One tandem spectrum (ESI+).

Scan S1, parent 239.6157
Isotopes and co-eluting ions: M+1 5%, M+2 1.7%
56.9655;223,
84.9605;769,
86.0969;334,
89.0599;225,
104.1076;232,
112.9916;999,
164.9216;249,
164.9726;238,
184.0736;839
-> Reads as multiply charged ion. Another ion of the same compound would help confirm this. Eluted at 5.4 min. Collision energy 30.

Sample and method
Species: Homo sapiens
Instrument: Thermo Q Exactive Orbitrap
Material: cultured cells
Time: 24 h
Method: positive mode, reversed phase
Strain: 5637 bladder cancer cell line
Sample metadata: chromatography: Reversed phase; Acquity UPLC HSS T3 (150 x 2.1mm,1.8um); treatment: Hypoxia plus glucose restriction
Project: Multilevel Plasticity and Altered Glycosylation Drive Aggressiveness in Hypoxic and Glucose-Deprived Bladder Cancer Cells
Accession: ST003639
